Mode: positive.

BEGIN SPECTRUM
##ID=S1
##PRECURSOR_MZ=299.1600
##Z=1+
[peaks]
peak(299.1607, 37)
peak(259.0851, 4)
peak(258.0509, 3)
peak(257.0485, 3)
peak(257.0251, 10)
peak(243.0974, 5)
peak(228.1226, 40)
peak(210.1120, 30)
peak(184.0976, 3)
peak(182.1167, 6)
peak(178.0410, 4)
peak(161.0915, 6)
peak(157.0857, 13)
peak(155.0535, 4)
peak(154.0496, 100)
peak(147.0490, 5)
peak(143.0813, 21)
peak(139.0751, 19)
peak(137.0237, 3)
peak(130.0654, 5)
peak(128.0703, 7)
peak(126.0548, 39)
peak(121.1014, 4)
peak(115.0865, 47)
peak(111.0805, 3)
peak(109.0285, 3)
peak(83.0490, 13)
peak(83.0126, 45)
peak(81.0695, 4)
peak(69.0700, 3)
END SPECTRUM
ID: Tentative composition C14H23N2O5+. A better scan would help confirm this. Estimated probability 0.84. RT = 1.8 min

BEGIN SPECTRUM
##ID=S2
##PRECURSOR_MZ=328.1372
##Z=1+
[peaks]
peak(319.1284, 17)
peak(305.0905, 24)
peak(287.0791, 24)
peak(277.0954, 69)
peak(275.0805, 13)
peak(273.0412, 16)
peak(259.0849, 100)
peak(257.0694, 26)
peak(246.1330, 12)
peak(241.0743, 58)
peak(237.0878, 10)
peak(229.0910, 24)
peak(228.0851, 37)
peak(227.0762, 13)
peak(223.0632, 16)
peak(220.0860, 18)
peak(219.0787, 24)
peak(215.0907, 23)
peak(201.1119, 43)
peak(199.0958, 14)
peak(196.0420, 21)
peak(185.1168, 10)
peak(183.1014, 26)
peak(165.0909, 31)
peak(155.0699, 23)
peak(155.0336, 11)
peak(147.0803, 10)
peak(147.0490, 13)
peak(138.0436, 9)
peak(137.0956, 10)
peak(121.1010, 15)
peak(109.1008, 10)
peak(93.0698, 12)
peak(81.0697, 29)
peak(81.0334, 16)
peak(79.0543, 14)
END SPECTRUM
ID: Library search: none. Formula: undetermined. Mass differences fit C5H7NO3 to 199.0958. By mass alone: 165.0909 C10H13O2+, 155.0699 C8H11O3+, 81.0697 C6H9+, 81.0334 C5H5O+, 79.0543 C6H7+. RT = 2.0 min

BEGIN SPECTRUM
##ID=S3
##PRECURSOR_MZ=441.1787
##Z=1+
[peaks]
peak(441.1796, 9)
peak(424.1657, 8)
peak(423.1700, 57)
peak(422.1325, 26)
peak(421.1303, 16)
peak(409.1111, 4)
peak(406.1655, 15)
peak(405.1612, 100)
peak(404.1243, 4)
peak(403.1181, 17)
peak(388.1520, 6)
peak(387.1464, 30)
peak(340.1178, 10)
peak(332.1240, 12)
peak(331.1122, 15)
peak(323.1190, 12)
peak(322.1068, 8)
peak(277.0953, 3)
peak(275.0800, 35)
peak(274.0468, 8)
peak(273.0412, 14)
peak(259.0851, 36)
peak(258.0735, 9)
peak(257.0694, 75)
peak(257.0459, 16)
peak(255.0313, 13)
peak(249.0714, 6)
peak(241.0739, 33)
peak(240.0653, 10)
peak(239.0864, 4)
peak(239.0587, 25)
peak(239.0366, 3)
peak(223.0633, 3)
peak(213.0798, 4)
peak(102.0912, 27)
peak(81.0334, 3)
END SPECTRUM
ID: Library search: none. Formula: undetermined. Mass differences fit 3 H2O to 387.1464. By mass alone: 102.0912 C5H12NO+. RT = 2.0 min

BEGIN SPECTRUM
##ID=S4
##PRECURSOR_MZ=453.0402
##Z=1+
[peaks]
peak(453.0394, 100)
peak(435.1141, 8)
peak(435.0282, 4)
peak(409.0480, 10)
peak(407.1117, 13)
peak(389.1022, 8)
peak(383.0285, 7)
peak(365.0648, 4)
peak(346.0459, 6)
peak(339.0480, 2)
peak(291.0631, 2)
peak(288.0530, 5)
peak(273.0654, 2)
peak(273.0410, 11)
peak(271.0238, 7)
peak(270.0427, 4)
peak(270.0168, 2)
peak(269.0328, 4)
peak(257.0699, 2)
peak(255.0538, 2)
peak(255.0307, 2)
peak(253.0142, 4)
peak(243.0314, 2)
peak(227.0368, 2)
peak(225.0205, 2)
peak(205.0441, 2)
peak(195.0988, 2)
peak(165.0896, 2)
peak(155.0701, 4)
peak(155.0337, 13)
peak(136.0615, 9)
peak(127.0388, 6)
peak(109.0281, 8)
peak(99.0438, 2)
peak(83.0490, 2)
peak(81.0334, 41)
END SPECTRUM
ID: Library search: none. Formula: undetermined. By mass alone: 155.0337 C7H7O4+, 136.0615 C5H6N5+, 127.0388 C6H7O3+, 109.0281 C6H5O2+, 81.0334 C5H5O+. RT = 2.2 min

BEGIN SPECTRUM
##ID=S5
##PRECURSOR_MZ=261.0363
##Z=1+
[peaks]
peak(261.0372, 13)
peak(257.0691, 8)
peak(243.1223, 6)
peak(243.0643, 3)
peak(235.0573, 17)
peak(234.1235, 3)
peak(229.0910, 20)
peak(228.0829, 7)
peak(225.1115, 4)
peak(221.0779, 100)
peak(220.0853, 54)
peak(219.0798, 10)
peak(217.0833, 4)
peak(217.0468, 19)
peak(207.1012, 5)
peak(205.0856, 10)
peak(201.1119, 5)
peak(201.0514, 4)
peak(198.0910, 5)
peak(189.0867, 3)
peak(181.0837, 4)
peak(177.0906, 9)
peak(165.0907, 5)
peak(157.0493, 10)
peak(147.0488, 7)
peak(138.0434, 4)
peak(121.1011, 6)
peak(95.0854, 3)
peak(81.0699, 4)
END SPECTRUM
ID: Ion formula C11H10NaO6+; adduct and structure open. This ion alone may not settle the call. Some main peaks are unassigned, so the spectrum may be mixed. RT = 2.2 min

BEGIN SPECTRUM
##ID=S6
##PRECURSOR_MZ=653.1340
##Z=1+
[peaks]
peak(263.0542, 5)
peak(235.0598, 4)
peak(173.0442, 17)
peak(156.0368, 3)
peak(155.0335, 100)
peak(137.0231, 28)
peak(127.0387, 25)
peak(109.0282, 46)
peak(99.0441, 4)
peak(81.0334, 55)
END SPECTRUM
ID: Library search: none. Formula: undetermined. By mass alone: 173.0442 C7H9O5+, 155.0335 C7H7O4+, 127.0387 C6H7O3+, 109.0282 C6H5O2+, 81.0334 C5H5O+. RT = 2.2 min

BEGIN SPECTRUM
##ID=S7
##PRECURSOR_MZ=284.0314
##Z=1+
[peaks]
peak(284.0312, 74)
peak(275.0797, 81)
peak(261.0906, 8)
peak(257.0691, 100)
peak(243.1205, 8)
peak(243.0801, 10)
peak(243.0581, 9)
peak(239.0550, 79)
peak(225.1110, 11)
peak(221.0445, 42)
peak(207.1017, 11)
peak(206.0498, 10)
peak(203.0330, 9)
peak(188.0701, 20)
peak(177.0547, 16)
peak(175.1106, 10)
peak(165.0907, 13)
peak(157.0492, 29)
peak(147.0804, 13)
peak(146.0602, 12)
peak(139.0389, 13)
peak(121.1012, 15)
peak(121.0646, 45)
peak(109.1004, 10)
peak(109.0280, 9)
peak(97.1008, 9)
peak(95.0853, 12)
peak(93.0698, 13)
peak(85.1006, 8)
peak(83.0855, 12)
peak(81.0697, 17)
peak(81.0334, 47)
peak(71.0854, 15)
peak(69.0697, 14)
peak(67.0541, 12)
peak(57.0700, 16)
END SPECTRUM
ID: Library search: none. Formula: undetermined. By mass alone: 157.0492 C7H9O4+, 121.0646 C8H9O+, 81.0697 C6H9+, 81.0334 C5H5O+, 57.0700 C4H9+. RT = 2.3 min

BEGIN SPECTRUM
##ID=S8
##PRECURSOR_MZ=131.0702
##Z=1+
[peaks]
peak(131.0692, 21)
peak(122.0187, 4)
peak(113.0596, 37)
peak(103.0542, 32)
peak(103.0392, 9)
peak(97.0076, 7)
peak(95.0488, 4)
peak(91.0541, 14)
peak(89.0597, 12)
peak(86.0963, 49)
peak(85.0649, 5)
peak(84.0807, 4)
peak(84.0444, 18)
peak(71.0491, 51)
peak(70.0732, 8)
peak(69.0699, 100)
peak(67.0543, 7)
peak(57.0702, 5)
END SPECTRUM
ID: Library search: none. Formula: undetermined. Mass differences fit H2O to 113.0596, C2H2O to 89.0597, C2H4O2 to 71.0491. By mass alone: 113.0596 C6H9O2+, 89.0597 C4H9O2+, 84.0444 C4H6NO+, 71.0491 C4H7O+, 69.0699 C5H9+. RT = 2.4 min

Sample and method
Sample origin: Alternaria
Mass spectrometer: Q Exactive
Preparation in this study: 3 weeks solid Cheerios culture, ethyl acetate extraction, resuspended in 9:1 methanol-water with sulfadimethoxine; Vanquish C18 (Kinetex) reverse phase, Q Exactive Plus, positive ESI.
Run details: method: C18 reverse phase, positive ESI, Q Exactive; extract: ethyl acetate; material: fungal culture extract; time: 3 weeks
Data set: Chemical and Genetic Fungal Diversity
Repository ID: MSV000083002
